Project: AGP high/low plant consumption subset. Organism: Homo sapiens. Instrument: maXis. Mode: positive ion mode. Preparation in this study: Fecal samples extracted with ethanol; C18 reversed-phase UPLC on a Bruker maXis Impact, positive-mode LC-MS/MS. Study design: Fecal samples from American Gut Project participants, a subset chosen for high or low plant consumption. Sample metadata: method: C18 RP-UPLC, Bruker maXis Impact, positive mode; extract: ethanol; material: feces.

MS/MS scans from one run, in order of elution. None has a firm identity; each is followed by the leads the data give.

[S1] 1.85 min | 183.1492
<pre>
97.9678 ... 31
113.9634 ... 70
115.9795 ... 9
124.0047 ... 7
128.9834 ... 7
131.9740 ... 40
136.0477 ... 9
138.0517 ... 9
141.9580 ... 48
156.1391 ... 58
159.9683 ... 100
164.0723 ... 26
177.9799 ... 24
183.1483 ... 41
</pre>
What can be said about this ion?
Tentative composition C10H19N2O+. The call may need more than this one scan. Some main peaks are unassigned, so the spectrum may be mixed.

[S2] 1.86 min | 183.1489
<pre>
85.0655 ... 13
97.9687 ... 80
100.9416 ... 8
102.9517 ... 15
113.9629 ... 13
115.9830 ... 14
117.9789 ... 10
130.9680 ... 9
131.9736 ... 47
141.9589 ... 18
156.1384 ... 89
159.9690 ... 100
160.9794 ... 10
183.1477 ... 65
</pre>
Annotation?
Mass differences fit HCN to 156.1384. Small ions: 156.1384 C9H18NO+, 85.0655 C5H9O+.

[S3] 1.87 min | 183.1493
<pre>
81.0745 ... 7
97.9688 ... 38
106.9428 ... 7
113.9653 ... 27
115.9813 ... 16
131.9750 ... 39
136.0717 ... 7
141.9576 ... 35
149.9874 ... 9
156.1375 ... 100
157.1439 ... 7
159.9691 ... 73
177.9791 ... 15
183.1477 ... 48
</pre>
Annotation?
Tentative composition C10H19N2O+. The call may need more than this one scan. Some main peaks are unassigned, so the spectrum may be mixed.

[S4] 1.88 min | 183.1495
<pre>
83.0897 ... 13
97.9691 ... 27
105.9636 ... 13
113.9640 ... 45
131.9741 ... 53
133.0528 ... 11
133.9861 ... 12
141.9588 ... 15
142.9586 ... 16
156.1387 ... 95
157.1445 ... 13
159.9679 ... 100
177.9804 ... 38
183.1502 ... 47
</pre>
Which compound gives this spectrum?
C10H19N2O+; most likely C10H18N2O as [M+H]+. No structure assigned. Some main peaks are unassigned, so the spectrum may be mixed.

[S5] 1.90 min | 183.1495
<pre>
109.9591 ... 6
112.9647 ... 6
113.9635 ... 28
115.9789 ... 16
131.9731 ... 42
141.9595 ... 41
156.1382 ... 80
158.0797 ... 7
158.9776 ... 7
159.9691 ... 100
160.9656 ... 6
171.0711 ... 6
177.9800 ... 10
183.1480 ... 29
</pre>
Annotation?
C10H19N2O+; most likely C10H18N2O as [M+H]+. No structure assigned. Some main peaks are unassigned, so the spectrum may be mixed.

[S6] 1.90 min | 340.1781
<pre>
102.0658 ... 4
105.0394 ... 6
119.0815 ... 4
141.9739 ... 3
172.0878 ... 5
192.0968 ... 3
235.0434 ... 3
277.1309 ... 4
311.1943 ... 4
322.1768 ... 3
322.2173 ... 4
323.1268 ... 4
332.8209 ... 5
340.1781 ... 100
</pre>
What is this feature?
Small ions: 119.0815 C4H11N2O2+, 102.0658 C3H8N3O+.

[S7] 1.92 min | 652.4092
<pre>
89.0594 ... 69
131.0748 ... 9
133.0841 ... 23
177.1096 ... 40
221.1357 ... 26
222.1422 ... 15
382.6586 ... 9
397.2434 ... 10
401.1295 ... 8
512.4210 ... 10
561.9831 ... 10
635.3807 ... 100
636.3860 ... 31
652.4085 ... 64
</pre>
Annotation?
Tentative composition C28H62NO15+.

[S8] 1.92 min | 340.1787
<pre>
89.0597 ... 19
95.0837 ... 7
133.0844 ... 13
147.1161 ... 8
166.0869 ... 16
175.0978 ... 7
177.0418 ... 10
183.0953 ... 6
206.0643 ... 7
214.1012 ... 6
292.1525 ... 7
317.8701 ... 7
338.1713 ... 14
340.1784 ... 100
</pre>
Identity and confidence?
Small ions: 166.0869 C9H12NO2+, 89.0597 C4H9O2+. Possible markers: 89.0597 (polyethylene glycol unit).
